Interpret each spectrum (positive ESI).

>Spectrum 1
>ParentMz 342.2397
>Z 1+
mz[86.0966]=100 <C5H12N+>
mz[87.1004]=4
mz[89.0597]=18
mz[116.0707]=64 <C5H10NO2+>
mz[133.0877]=15
mz[199.1805]=52 <C11H23N2O+>
mz[200.1867]=5
mz[227.1762]=24 <C12H23N2O2+>
Result: Tentatively Ile-Ile-Pro, CCC(C)C(N)C(=O)NC(C(=O)N1CCCC1C(=O)O)C(C)CC or a related isomer (C17H31N3O4, [M+H]+). Class: Carboxylic acids and derivatives. Retention 1.9 min.
Structure candidates for C17H31N3O4 [M+H]+, most likely first: 0.25 Ile-Ile-Pro, CCC(C)C(N)C(=O)NC(C(=O)N1CCCC1C(=O)O)C(C)CC; 0.08 Ile-Leu-Pro, CCC(C)C(N)C(=O)NC(CC(C)C)C(=O)N1CCCC1C(=O)O; 0.05 Leu-Ile-Pro, CCC(C)C(NC(=O)C(N)CC(C)C)C(=O)N1CCCC1C(=O)O; 0.05 Leu-Leu-Pro, CC(C)CC(N)C(=O)NC(CC(C)C)C(=O)N1CCCC1C(=O)O; 0.57 none of these

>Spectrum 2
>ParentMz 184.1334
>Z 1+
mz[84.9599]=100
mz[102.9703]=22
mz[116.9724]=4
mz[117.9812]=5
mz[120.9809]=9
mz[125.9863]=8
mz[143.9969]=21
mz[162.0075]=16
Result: Ion formula C10H18NO2+; adduct and structure open. Another ion of the same compound would help confirm this. Much of the strong signal is not assigned to this ion. Retention 1.9 min.

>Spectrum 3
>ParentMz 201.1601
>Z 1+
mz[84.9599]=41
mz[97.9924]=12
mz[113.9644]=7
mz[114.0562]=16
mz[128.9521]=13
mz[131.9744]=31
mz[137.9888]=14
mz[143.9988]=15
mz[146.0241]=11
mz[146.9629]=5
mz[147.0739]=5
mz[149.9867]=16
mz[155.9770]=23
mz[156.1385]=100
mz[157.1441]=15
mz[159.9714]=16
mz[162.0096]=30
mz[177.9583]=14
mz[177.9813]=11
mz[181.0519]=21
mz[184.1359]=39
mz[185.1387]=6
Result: Ion formula C10H21N2O2+; adduct and structure open. Much of the strong signal is not assigned to this ion. Retention 1.9 min.

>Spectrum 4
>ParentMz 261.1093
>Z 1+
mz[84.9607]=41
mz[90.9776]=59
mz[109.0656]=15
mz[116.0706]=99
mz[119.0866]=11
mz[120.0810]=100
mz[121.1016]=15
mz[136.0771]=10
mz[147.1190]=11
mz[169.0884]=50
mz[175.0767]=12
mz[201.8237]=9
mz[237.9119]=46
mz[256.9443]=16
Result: By mass alone: 121.1016 C9H13+, 120.0810 C8H10N+, 116.0706 C5H10NO2+, 109.0656 C7H9O+. No formula scored well. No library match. Retention 1.9 min.

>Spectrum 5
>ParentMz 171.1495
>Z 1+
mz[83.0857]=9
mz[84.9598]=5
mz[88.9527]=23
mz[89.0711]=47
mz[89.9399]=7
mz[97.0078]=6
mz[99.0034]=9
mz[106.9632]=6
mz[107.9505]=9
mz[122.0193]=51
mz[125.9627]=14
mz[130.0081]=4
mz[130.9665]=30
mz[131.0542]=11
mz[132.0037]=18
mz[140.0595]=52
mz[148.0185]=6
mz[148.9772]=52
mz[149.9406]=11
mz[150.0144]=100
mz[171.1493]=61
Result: Ion formula probably C9H19N2O+. May be an in-source fragment. Much of the strong signal is not assigned to this ion. Retention 2.0 min.

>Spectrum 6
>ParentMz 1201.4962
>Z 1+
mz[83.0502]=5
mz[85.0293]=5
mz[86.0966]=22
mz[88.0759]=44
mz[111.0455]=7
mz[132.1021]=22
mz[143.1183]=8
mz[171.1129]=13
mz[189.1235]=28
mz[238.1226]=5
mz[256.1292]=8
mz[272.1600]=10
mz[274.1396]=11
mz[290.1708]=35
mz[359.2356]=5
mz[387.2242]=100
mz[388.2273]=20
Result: By mass alone: 143.1183 C7H15N2O+, 132.1021 C6H14NO2+, 88.0759 C4H10NO+, 86.0966 C5H12N+. No formula scored well. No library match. Retention 2.0 min.

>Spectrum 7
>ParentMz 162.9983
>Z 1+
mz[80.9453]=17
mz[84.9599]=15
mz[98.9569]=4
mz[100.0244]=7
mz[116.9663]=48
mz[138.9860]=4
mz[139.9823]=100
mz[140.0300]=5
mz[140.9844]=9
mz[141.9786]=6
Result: Reads as inorganic or metal-containing ion. Retention 2.0 min.

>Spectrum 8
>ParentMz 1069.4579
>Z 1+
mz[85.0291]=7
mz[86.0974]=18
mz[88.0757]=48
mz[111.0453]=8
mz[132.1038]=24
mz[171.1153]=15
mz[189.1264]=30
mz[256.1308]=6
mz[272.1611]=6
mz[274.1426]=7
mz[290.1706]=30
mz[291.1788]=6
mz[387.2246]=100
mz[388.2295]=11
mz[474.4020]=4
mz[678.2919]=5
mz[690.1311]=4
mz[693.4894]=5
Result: By mass alone: 88.0757 C4H10NO+, 86.0974 C5H12N+, 85.0291 C4H5O2+. No formula scored well. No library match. Retention 2.0 min.

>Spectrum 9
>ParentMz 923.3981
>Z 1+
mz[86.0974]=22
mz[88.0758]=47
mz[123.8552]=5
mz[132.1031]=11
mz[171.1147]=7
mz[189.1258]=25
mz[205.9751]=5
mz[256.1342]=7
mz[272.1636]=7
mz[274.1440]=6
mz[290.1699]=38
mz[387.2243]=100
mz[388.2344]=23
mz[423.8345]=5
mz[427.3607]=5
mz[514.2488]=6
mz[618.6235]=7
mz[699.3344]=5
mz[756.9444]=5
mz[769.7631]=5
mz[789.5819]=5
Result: By mass alone: 88.0758 C4H10NO+, 86.0974 C5H12N+. No formula scored well. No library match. Retention 2.0 min.

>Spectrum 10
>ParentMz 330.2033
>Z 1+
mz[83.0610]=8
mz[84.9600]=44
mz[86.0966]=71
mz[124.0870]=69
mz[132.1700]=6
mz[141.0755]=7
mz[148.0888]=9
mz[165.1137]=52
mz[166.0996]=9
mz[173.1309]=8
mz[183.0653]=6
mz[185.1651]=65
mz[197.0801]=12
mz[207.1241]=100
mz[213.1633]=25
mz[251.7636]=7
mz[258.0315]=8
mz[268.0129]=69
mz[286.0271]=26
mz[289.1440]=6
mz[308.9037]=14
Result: By mass alone: 86.0966 C5H12N+, 83.0610 C4H7N2+. No formula scored well. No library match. Retention 2.0 min.

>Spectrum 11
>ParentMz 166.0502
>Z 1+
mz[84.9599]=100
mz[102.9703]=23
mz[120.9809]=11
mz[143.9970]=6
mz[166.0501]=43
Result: Ion formula C8H8NO3+; adduct and structure open. May be an in-source fragment. Much of the strong signal is not assigned to this ion. Retention 2.0 min.

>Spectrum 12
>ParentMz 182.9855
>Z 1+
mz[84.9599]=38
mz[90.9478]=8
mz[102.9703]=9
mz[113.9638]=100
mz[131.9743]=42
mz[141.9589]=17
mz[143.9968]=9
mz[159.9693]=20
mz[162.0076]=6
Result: Reads as inorganic or metal-containing ion. Retention 2.0 min.

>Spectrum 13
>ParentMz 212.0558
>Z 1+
mz[84.9598]=10
mz[86.0969]=5
mz[88.0758]=14
mz[88.9535]=11
mz[95.0492]=23 <C6H7O+>
mz[107.0869]=8
mz[110.0601]=34 <C6H8NO+>
mz[122.0618]=10
mz[123.0443]=16 <C7H7O2+>
mz[138.0568]=11
mz[149.0978]=5
mz[149.9427]=6
mz[151.0282]=8
mz[153.0931]=5
mz[166.0500]=100 <C8H8NO3+>
mz[167.0559]=10
mz[167.1077]=4
mz[177.0936]=7
mz[194.0448]=76 <C9H8NO4+>
mz[195.0485]=10
Result: [M+H]+ of C9H9NO5; best candidate, uncertain: DIMBOA, COc1ccc2c(c1)OC(O)C(=O)N2O. Class: Benzoxazines. Retention 2.0 min.
Structure candidates for C9H9NO5 [M+H]+, most likely first: 0.68 DIMBOA, COc1ccc2c(c1)OC(O)C(=O)N2O; 0.05 N-hydroxy-N-(2-hydroxy-4-methoxyphenyl)-2-oxoacetamide, COc1ccc(N(O)C(=O)C=O)c(O)c1; 0.04 4-hydroxy-7-methoxy-4-oxido-1,4-benzoxazin-4-ium-2-ol, COc1ccc2c(c1)OC(O)=C[N+]2([O-])O; 0.23 none of these

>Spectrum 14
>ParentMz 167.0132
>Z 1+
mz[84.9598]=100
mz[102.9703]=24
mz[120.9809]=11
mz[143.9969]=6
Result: Probably not a sample metabolite as such: calcium adduct ion, CaC5H7N2O2+. Retention 2.0 min.

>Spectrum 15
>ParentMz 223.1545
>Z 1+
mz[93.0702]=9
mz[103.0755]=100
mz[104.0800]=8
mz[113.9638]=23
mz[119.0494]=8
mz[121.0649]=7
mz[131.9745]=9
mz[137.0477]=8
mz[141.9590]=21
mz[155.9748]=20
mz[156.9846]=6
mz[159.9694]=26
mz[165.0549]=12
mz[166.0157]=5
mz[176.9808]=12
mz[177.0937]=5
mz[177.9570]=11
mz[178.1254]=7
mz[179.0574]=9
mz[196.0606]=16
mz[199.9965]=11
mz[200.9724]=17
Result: [M+H]+ of C10H22O5; probably Tetraglyme, COCCOCCOCCOCCOC or a near isomer. Much of the strong signal is not assigned to this ion. Retention 2.0 min.

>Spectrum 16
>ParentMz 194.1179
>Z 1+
mz[107.0492]=4 <C7H7O+>
mz[110.0601]=4 <C6H8NO+>
mz[113.9638]=8
mz[131.9744]=5
mz[135.0441]=59 <C8H7O2+>
mz[136.0477]=6
mz[150.0551]=11 <C8H8NO2+>
mz[166.0499]=5
mz[178.0499]=16
mz[194.1176]=100 <C11H16NO2+ precursor>
Result: Ion C11H16NO2+, likely [M+H]+ of C11H15NO2; structure open. Retention 2.0 min.

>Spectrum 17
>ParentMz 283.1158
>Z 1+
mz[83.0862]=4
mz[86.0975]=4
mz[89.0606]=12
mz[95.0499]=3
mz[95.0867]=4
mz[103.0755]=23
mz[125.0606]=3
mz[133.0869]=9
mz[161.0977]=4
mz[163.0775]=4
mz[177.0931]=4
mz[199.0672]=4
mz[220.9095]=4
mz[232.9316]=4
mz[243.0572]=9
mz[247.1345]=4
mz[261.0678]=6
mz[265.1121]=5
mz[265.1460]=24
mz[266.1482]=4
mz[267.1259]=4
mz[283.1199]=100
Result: By mass alone: 125.0606 C7H9O2+, 95.0499 C6H7O+, 89.0606 C4H9O2+, 83.0862 C6H11+. No formula scored well. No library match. Retention 2.0 min.

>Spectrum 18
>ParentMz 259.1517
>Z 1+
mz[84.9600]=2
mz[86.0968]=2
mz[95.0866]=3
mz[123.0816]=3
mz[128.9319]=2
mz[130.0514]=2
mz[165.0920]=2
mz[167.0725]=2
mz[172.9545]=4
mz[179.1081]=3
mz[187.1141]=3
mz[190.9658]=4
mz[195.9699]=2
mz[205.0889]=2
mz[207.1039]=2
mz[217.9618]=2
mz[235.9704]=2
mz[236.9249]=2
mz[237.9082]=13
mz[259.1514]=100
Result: By mass alone: 86.0968 C5H12N+. No formula scored well. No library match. Retention 2.1 min.

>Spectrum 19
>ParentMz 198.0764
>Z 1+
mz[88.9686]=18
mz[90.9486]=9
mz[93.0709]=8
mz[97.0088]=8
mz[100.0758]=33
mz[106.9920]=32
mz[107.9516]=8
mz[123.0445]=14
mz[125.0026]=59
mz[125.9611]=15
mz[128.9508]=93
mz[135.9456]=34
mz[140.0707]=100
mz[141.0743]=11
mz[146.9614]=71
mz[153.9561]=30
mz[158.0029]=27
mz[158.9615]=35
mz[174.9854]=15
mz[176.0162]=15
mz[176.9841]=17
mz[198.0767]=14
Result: Ion formula probably C9H12NO4+. The call may need more than this one scan. Much of the strong signal is not assigned to this ion. Retention 2.1 min.

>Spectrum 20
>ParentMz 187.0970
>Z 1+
mz[79.0545]=15 <C6H7+>
mz[81.0701]=21 <C6H9+>
mz[83.0857]=8 <C6H11+>
mz[84.9606]=10
mz[88.0217]=21
mz[88.9527]=7
mz[95.0856]=37 <C7H11+>
mz[105.0698]=13 <C8H9+>
mz[111.0805]=25 <C7H11O+>
mz[123.0805]=100 <C8H11O+>
mz[123.9467]=6
mz[124.0839]=11
mz[125.0962]=19 <C8H13O+>
mz[141.0930]=15
mz[151.0775]=17
mz[153.0934]=13
mz[163.9404]=13
mz[164.9856]=8
mz[165.9823]=8
mz[169.0860]=9 <C9H13O3+>
mz[181.9532]=6
mz[187.0974]=9 <C9H15O4+ precursor>
Result: Ion C9H15O4+, likely [M+H]+ of C9H14O4; structure open. Retention 2.1 min.

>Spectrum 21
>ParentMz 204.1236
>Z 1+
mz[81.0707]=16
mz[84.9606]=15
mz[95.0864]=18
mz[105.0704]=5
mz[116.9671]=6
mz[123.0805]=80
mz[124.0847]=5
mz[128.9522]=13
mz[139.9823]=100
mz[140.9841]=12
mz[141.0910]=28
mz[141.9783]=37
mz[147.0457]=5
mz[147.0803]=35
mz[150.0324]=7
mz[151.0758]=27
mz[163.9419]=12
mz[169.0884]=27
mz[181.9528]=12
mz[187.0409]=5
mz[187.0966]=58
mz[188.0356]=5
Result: Ion C9H18NO4+, likely [M+NH4]+ of C9H14O4; structure open. Retention 2.1 min.

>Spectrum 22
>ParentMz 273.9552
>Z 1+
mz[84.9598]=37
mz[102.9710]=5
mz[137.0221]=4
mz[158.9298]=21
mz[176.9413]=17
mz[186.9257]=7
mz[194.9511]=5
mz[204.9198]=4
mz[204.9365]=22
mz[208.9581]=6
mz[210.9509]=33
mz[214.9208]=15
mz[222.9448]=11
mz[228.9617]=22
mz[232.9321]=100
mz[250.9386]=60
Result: Reads as inorganic or metal-containing ion. Retention 2.1 min.

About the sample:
Source: Zea mays
Instrument: Q-Exactive
Preparation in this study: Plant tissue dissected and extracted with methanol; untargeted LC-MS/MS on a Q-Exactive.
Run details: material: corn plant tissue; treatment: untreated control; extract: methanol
Data set: Corn-Bacillus Interaction V
